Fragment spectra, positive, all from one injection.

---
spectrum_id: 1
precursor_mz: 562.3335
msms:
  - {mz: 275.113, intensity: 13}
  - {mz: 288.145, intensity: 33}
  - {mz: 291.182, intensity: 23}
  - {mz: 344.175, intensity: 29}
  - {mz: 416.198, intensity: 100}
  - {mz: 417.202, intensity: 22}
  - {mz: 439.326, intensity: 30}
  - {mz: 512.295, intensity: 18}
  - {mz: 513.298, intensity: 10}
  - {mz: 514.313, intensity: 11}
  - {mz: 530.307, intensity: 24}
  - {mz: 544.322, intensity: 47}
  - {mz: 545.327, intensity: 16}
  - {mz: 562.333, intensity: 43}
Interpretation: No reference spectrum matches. No confident formula. Neutral losses: H2O to 544.322, CH4O to 530.307. tR 131 s.

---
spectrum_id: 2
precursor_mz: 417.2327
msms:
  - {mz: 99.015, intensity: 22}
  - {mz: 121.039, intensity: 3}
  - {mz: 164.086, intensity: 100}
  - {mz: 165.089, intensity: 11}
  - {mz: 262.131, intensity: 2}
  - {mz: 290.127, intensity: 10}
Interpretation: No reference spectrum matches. Tentative formulas, best first: C22H33N4O2S+ (62% of fragment height). tR 156 s.

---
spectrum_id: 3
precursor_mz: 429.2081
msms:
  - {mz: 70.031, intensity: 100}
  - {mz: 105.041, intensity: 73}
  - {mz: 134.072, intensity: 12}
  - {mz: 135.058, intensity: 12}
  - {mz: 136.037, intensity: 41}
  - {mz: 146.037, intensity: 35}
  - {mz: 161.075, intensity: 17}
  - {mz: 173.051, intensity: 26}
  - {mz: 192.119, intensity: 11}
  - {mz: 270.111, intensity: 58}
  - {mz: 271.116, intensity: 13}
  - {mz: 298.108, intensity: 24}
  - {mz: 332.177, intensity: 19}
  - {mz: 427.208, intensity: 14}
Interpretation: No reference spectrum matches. No confident formula. tR 27 s.

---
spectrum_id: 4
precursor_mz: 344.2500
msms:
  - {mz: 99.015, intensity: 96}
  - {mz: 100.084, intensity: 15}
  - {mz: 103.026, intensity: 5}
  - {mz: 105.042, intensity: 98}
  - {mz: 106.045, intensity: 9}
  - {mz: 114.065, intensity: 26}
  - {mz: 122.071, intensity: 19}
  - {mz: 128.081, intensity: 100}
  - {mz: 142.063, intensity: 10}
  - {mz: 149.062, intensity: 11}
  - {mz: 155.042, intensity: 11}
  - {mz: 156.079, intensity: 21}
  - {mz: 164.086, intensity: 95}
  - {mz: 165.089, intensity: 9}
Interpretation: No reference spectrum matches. No confident formula. Low-mass fragments fit 128.081 C5H10N3O+, 122.071 C6H8N3+. tR 126 s.

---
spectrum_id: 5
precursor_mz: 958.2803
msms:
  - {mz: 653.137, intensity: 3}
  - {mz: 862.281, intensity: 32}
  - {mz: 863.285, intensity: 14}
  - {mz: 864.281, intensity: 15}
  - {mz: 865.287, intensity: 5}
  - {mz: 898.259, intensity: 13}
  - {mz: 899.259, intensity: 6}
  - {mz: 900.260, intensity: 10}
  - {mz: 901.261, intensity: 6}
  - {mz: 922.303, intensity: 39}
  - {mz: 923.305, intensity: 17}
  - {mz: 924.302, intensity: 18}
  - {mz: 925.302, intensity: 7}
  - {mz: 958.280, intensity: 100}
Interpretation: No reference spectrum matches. No confident formula. Neutral losses: HCl to 922.303, C2H4O2 to 898.259. tR 176 s.

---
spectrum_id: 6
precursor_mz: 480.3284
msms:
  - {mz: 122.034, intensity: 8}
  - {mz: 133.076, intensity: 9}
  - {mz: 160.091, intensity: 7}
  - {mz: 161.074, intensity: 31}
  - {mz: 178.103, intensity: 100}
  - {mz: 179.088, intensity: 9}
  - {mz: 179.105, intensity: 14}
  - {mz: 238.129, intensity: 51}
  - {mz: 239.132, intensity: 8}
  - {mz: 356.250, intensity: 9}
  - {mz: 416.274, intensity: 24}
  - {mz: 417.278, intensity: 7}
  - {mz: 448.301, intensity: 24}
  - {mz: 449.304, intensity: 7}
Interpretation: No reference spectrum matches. No confident formula. Neutral losses: CH4O to 448.301. Low-mass fragments fit 133.076 C8H9N2+, 122.034 C5H4N3O+. tR 146 s.

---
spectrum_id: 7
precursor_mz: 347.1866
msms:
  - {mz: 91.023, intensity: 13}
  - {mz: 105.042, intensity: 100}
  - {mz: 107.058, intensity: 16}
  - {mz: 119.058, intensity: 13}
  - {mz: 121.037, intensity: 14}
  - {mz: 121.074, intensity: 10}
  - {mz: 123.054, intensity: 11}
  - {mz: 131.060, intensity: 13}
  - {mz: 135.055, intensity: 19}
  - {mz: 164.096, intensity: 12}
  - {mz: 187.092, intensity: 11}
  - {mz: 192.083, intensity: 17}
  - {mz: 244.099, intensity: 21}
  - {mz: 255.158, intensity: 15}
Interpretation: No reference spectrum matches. No confident formula. Low-mass fragments fit 131.060 C8H7N2+. tR 33 s.

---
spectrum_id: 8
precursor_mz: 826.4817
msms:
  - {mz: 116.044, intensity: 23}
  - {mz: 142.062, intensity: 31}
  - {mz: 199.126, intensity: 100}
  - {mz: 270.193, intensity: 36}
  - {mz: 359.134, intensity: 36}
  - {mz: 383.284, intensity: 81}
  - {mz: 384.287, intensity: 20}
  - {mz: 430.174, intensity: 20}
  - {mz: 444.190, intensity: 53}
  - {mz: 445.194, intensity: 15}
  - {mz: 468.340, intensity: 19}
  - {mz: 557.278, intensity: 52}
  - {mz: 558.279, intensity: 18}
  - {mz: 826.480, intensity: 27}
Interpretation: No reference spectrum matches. No confident formula. tR 175 s.

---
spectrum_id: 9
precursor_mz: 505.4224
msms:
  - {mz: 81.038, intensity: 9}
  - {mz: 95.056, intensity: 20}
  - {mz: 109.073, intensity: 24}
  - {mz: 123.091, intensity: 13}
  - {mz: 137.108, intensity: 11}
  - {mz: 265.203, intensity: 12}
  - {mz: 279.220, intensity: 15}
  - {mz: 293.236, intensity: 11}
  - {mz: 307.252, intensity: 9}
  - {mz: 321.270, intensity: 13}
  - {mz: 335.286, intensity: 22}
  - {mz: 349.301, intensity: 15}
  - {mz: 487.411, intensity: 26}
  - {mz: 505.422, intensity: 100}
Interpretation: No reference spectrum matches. No confident formula. Neutral losses: H2O to 487.411. Low-mass fragments fit 137.108 C8H13N2+. tR 81 s.

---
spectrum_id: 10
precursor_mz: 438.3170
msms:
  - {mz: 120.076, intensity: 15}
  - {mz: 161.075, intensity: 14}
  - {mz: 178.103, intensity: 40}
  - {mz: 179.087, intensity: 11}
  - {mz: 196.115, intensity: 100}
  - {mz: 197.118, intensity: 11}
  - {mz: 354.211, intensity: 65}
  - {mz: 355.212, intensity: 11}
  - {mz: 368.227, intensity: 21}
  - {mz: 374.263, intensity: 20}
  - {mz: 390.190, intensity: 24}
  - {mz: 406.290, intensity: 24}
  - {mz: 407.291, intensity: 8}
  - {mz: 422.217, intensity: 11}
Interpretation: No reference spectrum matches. No confident formula. Neutral losses: CH4O to 406.290. tR 73 s.

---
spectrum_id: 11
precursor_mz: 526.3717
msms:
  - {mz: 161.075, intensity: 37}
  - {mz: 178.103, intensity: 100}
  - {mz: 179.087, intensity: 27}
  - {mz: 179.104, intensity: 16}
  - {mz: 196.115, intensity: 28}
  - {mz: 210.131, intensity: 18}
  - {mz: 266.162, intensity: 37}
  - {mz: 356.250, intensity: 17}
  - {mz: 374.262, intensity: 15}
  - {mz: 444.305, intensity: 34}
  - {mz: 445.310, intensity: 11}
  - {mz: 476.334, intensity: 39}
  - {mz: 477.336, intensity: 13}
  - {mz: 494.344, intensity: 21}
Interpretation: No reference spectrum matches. No confident formula. Neutral losses: CH4O to 494.344. tR 162 s.

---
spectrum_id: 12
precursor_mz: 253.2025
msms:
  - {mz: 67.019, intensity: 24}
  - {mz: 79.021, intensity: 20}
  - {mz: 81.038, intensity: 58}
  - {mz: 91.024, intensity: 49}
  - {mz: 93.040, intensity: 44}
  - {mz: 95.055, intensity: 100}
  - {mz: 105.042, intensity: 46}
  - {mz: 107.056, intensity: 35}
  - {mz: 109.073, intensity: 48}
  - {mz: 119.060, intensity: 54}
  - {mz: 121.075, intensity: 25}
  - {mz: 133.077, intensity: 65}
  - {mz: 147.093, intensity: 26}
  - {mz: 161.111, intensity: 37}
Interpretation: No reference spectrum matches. No confident formula. tR 142 s.

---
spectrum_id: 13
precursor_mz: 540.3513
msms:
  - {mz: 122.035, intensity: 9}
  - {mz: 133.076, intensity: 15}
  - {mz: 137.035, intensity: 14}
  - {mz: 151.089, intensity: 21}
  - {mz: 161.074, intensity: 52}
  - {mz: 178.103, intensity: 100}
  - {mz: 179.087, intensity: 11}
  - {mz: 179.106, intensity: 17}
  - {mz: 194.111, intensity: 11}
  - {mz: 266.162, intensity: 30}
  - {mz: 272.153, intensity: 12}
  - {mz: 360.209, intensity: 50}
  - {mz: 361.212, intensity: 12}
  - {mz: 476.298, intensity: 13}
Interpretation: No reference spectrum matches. No confident formula. Low-mass fragments fit 133.076 C8H9N2+, 122.035 C5H4N3O+. tR 139 s.

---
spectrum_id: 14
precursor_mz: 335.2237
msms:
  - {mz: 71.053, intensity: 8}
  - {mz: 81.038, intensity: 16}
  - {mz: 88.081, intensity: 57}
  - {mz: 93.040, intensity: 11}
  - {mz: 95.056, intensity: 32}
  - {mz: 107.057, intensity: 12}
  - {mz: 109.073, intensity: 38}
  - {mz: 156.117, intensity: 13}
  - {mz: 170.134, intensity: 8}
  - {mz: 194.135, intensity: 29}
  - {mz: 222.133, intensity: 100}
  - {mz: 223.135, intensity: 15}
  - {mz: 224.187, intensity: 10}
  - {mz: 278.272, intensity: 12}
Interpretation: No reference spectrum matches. No confident formula. tR 196 s.

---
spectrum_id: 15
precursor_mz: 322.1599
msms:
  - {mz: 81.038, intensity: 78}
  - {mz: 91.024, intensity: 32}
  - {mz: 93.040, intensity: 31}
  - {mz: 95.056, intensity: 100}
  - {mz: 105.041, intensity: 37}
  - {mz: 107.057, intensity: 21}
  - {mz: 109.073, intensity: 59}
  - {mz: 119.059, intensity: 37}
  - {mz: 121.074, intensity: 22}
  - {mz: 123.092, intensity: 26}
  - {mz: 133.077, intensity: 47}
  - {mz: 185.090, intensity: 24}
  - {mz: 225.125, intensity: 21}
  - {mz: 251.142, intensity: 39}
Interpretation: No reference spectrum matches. No confident formula. Low-mass fragments fit 123.092 C7H11N2+. tR 166 s.

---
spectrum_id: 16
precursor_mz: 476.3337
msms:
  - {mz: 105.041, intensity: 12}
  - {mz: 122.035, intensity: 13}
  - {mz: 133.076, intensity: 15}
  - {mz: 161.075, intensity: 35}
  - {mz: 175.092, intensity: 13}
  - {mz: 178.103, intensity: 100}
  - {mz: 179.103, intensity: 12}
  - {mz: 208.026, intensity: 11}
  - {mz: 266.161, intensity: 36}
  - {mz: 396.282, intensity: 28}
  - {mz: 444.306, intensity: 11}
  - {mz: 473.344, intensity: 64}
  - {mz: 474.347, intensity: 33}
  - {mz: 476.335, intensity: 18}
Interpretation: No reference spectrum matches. No confident formula. Neutral losses: CH4O to 444.306. Low-mass fragments fit 133.076 C8H9N2+, 122.035 C5H4N3O+. tR 212 s.

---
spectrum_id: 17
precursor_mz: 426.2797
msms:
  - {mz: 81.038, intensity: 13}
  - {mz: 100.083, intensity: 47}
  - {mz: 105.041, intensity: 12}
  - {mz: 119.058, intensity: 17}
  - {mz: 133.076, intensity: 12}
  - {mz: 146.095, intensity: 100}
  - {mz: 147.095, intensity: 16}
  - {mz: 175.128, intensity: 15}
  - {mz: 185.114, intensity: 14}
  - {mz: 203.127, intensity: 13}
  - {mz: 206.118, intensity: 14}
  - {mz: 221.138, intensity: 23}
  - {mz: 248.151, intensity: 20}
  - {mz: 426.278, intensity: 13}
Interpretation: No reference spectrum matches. No confident formula. Low-mass fragments fit 133.076 C8H9N2+. tR 68 s.

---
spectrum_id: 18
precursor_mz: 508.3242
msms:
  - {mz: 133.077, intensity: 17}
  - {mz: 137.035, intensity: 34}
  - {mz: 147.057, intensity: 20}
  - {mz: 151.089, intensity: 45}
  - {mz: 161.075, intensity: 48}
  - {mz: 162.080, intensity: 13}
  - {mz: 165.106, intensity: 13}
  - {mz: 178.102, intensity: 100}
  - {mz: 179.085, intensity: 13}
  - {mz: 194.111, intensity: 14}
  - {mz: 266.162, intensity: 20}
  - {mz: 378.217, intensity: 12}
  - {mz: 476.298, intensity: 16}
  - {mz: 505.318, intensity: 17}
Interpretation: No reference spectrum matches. No confident formula. Neutral losses: CH4O to 476.298. tR 141 s.

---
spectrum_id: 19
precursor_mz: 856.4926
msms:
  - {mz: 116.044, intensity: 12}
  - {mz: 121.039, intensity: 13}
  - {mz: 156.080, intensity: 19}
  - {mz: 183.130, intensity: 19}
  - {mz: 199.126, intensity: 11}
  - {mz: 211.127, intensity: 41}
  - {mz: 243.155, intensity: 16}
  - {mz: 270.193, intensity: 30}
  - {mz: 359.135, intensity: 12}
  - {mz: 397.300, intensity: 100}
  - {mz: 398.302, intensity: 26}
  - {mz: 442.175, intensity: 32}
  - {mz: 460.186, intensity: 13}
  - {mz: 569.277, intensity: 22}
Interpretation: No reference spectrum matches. No confident formula. tR 180 s.

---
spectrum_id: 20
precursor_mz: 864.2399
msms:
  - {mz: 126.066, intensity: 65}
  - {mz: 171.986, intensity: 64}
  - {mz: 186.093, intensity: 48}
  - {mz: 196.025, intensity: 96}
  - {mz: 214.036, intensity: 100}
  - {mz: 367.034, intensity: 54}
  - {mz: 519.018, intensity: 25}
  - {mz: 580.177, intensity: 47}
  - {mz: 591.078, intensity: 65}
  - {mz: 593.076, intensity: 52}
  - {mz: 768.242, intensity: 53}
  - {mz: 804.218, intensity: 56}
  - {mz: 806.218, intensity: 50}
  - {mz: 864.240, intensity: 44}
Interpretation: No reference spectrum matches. No confident formula. Neutral losses: C2H4O2 to 804.218. Low-mass fragments fit 126.066 C5H8N3O+. tR 133 s.

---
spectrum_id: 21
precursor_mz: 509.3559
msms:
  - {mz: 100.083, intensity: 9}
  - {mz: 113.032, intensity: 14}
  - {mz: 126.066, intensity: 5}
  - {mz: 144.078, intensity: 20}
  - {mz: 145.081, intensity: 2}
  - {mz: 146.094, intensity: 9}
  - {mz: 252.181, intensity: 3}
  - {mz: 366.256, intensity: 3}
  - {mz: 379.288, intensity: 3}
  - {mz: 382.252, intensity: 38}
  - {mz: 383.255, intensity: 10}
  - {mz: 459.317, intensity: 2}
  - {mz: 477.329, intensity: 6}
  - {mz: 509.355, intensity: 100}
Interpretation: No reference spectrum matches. No confident formula. Neutral losses: CH4O to 477.329. Low-mass fragments fit 126.066 C5H8N3O+. tR 40 s.

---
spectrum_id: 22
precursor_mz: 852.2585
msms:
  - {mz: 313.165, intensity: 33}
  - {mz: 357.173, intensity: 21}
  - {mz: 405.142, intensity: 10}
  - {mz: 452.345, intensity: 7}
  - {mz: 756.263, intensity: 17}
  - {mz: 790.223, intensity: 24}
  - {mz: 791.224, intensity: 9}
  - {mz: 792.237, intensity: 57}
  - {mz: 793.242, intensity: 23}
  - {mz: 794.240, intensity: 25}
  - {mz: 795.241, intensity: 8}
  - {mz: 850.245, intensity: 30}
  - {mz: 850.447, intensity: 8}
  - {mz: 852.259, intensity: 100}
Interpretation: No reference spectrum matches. No confident formula. Neutral losses: C2H4O2 to 792.237. tR 113 s.

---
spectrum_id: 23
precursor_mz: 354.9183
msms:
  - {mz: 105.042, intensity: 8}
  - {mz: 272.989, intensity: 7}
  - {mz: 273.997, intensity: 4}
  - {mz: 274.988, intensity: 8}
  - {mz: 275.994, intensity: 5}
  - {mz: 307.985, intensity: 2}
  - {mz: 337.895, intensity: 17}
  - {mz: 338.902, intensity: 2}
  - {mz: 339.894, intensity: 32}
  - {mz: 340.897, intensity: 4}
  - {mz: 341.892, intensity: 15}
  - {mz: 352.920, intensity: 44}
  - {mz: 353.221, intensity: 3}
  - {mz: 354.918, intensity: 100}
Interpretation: Reads as inorganic or metal-containing ion. tR 22 s.

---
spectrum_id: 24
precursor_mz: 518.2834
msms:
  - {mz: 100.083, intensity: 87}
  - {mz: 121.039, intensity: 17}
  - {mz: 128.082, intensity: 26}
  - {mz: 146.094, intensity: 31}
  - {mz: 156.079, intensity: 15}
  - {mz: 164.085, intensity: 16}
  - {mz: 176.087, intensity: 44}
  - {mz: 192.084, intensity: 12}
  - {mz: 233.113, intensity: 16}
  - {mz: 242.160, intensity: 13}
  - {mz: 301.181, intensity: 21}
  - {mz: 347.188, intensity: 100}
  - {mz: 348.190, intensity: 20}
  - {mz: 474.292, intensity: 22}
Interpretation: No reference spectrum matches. No confident formula. Neutral losses: CO2 to 474.292. Low-mass fragments fit 128.082 C5H10N3O+. tR 29 s.

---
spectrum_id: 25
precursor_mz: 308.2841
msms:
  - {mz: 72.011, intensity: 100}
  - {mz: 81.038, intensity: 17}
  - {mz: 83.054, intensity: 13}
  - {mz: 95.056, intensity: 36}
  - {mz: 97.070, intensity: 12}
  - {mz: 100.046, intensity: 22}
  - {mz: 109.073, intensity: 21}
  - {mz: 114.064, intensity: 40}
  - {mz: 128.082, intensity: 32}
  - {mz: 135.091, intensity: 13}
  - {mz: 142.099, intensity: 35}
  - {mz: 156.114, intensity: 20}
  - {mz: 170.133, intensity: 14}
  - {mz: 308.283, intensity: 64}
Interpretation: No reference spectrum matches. No confident formula. tR 274 s.

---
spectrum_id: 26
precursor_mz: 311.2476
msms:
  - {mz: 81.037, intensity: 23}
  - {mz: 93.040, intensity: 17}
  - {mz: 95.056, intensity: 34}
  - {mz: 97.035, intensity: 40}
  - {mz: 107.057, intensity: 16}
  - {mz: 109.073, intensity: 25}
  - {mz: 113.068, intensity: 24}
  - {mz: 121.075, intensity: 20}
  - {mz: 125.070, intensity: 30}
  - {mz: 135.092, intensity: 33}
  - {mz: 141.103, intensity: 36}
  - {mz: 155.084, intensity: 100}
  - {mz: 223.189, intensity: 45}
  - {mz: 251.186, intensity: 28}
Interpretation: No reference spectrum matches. No confident formula. Low-mass fragments fit 135.092 C8H11N2+. tR 260 s.

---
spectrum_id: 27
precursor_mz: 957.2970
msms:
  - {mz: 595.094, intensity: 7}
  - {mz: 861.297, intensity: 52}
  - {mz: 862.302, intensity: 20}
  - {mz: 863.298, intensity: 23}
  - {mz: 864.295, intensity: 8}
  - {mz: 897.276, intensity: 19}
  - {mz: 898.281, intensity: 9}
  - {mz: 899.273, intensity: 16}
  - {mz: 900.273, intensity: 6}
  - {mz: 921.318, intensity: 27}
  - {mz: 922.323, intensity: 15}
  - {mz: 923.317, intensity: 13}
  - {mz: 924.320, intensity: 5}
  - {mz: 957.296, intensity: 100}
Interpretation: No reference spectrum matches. No confident formula. Neutral losses: HCl to 921.318, C2H4O2 to 897.276. tR 42 s.

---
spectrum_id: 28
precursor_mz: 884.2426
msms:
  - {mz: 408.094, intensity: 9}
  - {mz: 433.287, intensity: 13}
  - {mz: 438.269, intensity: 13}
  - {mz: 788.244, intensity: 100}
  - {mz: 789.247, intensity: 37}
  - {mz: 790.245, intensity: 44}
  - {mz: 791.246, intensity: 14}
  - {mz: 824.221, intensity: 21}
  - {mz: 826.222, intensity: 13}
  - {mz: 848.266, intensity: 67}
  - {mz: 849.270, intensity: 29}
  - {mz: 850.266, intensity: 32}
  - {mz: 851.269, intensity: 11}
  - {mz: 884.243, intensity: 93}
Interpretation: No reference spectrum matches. No confident formula. Neutral losses: HCl to 848.266, C2H4O2 to 824.221. tR 237 s.

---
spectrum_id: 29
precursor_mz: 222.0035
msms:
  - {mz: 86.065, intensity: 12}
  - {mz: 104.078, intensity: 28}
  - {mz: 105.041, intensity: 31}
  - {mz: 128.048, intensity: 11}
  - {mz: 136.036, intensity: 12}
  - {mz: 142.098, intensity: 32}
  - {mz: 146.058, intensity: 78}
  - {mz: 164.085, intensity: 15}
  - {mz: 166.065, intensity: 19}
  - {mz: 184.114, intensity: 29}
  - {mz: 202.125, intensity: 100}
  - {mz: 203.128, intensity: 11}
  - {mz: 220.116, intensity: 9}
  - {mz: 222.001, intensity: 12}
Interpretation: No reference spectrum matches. No confident formula. tR 14 s.

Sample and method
Source: Moorena bouillonii
Acquired on: impact HD
Study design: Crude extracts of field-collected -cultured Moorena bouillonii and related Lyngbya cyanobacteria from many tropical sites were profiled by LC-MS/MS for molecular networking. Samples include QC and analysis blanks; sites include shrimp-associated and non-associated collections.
Latitude and longitude as deposited: 13.32 N, 144.65 E
Material: cyanobacterial biomass
Setting: Guam
Extract: dichloromethane-methanol (2:1)
Shrimp association: shrimp
Title: Moorena bouillonii extracts
Tags: Cyanobacterium, Moorena bouillonii
MassIVE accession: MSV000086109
